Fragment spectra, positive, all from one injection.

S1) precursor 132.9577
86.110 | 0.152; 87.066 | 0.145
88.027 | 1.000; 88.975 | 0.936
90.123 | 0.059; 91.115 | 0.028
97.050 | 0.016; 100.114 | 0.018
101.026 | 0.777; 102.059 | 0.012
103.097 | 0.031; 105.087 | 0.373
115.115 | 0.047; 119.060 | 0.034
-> Reads as inorganic or metal-containing ion. A better scan would help confirm this. Retention 593 s.

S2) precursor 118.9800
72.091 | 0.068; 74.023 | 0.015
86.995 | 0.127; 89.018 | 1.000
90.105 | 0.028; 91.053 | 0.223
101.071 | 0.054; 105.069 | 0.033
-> Reads as inorganic or metal-containing ion. A better scan would help confirm this. Retention 594 s.

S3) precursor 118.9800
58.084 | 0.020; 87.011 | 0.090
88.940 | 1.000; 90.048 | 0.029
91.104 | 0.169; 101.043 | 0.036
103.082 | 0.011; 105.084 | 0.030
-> Reads as inorganic or metal-containing ion. A better scan would help confirm this. Retention 593 s.

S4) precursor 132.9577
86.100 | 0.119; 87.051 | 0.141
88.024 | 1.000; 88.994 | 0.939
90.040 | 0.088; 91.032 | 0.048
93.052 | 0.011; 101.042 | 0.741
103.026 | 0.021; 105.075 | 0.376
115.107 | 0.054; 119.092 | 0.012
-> Reads as inorganic or metal-containing ion. A better scan would help confirm this. Retention 592 s.

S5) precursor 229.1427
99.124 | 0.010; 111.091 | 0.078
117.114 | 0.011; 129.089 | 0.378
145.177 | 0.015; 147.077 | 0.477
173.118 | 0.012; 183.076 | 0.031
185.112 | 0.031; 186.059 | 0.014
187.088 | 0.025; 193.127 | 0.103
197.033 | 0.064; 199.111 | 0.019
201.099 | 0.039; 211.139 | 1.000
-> Ion C12H21O4+, likely [M+H]+ of C12H20O4; structure open. Much of the strong signal is not assigned to this ion. Retention 592 s.

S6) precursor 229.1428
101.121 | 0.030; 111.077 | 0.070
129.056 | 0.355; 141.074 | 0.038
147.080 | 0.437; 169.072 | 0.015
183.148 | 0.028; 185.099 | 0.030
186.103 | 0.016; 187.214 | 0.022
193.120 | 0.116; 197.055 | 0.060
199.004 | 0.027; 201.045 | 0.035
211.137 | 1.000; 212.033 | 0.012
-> Ion C12H21O4+, likely [M+H]+ of C12H20O4; structure open. Much of the strong signal is not assigned to this ion. Retention 593 s.

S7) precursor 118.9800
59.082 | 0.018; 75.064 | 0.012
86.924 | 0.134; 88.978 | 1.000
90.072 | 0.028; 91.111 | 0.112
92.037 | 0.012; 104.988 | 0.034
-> Reads as inorganic or metal-containing ion. A better scan would help confirm this. Retention 592 s.

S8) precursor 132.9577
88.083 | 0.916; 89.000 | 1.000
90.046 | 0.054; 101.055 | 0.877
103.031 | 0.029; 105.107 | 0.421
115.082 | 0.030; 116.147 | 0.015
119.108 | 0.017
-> Reads as inorganic or metal-containing ion. A better scan would help confirm this. Retention 594 s.

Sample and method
Organism: Homo sapiens
Instrument: LTQ Orbitrap Velos (Thermo Scientific)
Run details: material: maternal plasma
Project: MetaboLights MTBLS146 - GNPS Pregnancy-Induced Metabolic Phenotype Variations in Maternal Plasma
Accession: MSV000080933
